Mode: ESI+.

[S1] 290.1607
(101.0606;7) = C5H9O2+
(127.0757;28) = C7H11O2+
(139.1134;12)
(167.1082;19) = C10H15O2+
(169.0869;100) = C9H13O3+
(185.1191;21)
(227.1292;42) = C12H19O4+ (CH5NO2 lost)
(237.1121;8) = C13H17O4+ (2 H2O + NH3 lost)
(255.1247;9) = C13H19O5+ (H2O + NH3 lost)
(262.7123;7)
(272.1673;18)
(273.1356;17)
(285.1425;7)
Ion C13H24NO6+, likely [M+NH4]+ of C13H20O6; structure open. Observed at 124 s.
Structure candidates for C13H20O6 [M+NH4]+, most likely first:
6,8-dioxotridecanedioic acid, O=C(O)CCCCC(=O)CC(=O)CCCCC(=O)O, p=0.05
CCC1CC(=O)OC(C)CC(=O)OC(C)CC(=O)O1, p=0.03
CC(C)(CC(=O)CC(=O)CC(C)(C)C(=O)O)C(=O)O (in silico), p=0.03
not listed, p=0.89

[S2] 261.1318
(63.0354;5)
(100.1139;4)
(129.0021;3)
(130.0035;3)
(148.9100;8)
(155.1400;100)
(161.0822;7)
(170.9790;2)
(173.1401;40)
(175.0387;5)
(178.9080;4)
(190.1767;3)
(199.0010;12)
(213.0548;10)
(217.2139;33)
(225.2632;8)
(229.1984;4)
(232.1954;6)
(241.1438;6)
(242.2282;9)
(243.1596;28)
Ion formula probably C10H22NaO6+. This scan alone may not settle the call. Observed at 165 s.

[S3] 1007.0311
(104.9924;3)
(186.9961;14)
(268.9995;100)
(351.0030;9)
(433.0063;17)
Reads as salt cluster ion (C24H36O24Na13+). Observed at 162 s.

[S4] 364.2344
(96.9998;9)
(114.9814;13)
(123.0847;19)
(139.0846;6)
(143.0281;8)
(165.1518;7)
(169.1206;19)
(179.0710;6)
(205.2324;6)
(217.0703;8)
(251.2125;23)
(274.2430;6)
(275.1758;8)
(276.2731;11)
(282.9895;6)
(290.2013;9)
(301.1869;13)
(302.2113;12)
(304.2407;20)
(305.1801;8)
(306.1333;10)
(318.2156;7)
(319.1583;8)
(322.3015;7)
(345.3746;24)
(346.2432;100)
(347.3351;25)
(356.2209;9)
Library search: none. Formula: undetermined. Observed at 133 s.

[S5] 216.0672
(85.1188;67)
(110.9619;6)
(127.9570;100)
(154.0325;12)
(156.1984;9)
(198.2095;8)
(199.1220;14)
Ion formula probably C7H15NNaO3S+. This scan alone may not settle the call. Much of the strong signal is not assigned to this ion. Observed at 164 s.

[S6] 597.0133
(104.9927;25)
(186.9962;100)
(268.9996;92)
Reads as salt cluster ion (C14H21O14Na8+). Observed at 157 s.

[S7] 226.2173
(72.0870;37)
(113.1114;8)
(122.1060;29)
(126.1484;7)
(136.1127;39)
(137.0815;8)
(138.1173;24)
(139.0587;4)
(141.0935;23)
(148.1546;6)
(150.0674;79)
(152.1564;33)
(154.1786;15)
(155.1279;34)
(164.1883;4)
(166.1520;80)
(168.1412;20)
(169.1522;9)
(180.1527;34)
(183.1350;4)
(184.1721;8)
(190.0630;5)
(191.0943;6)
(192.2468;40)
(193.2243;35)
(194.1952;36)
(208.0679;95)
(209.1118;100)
Ion formula probably C14H28NO+. This scan alone may not settle the call. Much of the strong signal is not assigned to this ion. Observed at 121 s.

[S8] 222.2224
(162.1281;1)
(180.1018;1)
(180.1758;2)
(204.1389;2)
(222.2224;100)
Ion C15H28N+, likely [M+H]+ of C15H27N; structure open. Observed at 135 s.

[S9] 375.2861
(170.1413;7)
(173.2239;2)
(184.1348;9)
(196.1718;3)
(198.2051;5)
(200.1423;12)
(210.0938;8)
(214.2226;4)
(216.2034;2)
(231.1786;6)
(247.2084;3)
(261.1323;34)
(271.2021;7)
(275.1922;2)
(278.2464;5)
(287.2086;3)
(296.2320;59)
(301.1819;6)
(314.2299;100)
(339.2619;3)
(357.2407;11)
Ion formula probably C19H39N2O5+. Another ion of the same compound would help confirm this. Observed at 182 s.

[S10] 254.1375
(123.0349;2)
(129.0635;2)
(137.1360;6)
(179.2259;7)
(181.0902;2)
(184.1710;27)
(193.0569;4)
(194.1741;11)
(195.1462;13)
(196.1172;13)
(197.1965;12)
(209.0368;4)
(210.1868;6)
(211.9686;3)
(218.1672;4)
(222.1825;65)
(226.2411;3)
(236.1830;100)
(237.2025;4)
Ion formula probably C11H21NNaO4+. Another ion of the same compound would help confirm this. Much of the strong signal is not assigned to this ion. Observed at 168 s.

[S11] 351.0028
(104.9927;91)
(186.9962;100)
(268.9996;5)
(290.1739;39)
Reads as salt cluster ion (C8H12O8Na5+). Observed at 164 s.

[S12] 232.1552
(107.0706;100) = C4H11O3+
(170.1182;53) = C9H16NO2+ (C2H6O2 lost)
(173.1080;2)
(174.9530;14)
Ion formula probably C11H22NO4+. Observed at 177 s.

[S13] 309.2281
(95.0861;21) = C7H11+
(107.0864;15) = C8H11+
(109.1020;27) = C8H13+
(117.0914;100) = C6H13O2+
(123.0809;43) = C8H11O+
(125.0968;16) = C8H13O+
(126.0540;20)
(129.0738;34)
(130.0769;19)
(135.1179;10) = C10H15+
(137.0967;13) = C9H13O+
(140.1446;10)
(153.0924;9) = C9H13O2+
(155.1073;10) = C9H15O2+
(165.1286;15) = C11H17O+
(169.0870;9) = C9H13O3+
(171.1214;22)
(172.1252;20)
(203.0633;21)
(206.1529;30)
(207.1016;13)
(221.1157;11)
(238.2203;10)
(249.1128;27)
(251.1281;17)
(251.2112;27)
(269.2925;11)
(291.2104;21)
[M+H]+ of C15H32O6; best candidate, uncertain: PPG (5), CC(O)COC(C)COC(C)COC(C)COC(C)CO. This scan alone may not settle the call. Observed at 181 s.
Structure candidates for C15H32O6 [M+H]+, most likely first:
PPG (5), CC(O)COC(C)COC(C)COC(C)COC(C)CO, p=0.53
CC(O)COC(C)COCC(C)OCC(C)OCC(C)O, p=0.04
CC(O)COCC(C)OC(C)COCC(C)OC(C)CO, p=0.04
not listed, p=0.39

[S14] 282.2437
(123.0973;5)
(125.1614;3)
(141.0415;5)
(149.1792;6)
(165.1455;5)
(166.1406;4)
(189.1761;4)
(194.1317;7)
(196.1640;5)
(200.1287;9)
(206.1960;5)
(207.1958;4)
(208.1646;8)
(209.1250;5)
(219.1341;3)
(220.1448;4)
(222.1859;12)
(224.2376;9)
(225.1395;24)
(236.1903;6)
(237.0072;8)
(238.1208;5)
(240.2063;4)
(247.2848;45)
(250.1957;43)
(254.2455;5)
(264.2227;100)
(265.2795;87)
Ion formula probably C17H32NO2+. Much of the strong signal is not assigned to this ion. Observed at 183 s.

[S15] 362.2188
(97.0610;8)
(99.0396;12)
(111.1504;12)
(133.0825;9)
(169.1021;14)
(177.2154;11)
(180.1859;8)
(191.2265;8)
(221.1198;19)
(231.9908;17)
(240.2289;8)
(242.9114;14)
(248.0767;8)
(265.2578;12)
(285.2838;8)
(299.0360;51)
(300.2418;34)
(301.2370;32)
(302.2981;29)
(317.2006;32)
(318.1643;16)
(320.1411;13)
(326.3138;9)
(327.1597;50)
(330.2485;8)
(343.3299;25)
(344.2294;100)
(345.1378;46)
Ion formula probably C17H32NO7+. This spectrum alone may not be enough to confirm it. Much of the strong signal is not assigned to this ion. Observed at 132 s.

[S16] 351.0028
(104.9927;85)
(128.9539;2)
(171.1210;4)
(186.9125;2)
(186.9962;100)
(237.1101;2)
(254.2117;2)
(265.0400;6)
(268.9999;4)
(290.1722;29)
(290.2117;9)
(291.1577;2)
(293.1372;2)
Reads as salt cluster ion (C8H12O8Na5+). Observed at 174 s.

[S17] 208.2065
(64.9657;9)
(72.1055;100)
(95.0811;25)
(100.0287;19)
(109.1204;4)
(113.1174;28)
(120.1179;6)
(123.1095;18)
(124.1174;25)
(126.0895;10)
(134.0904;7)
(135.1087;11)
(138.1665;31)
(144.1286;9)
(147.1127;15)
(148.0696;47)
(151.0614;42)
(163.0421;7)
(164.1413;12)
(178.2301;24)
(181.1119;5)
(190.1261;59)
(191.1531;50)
Ion formula probably C14H26N+. This scan alone may not settle the call. Much of the strong signal is not assigned to this ion. Observed at 181 s.

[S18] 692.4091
(99.0444;21) = C5H7O2+
(111.0445;15) = C6H7O2+
(113.0602;3)
(117.0916;3)
(125.0602;6) = C7H9O2+
(129.0551;6) = C6H9O3+
(131.0708;11) = C6H11O3+
(133.0865;100) = C6H13O3+
(137.0603;4) = C8H9O2+
(151.0970;4)
(155.0709;27) = C8H11O3+
(173.0816;11) = C8H13O4+
(175.0974;8) = C8H15O4+
(177.1129;33) = C8H17O4+
(195.1236;5) = C8H19O5+
(199.0974;8) = C10H15O4+
(217.1080;6) = C10H17O5+
(221.1391;5) = C10H21O5+
(239.1499;5) = C10H23O6+
(243.1241;6) = C12H19O5+
(261.1345;7) = C12H21O6+
(283.1764;3)
(287.1499;7) = C14H23O6+
(305.1608;8) = C14H25O7+
(331.1759;4) = C16H27O7+
(349.1866;4)
(375.2038;3)
(675.3822;12) = C30H59O16+ (NH3 lost)
Ion formula probably C30H62NO16+. Observed at 142 s.

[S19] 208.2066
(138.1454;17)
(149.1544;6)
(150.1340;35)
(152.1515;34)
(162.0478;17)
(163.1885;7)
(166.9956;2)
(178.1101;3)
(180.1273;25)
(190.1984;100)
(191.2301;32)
Ion formula probably C14H26N+. Much of the strong signal is not assigned to this ion. Observed at 126 s.

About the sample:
Organism or sample type: Homo sapiens
Mass spectrometer: LTQ Orbitrap Velos
Study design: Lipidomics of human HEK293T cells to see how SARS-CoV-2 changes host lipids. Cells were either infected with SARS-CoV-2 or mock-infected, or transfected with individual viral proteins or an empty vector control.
Material: cells
Time: 24 h
Strain: HEK293T-ACE2
Treatment: mock infection
Study: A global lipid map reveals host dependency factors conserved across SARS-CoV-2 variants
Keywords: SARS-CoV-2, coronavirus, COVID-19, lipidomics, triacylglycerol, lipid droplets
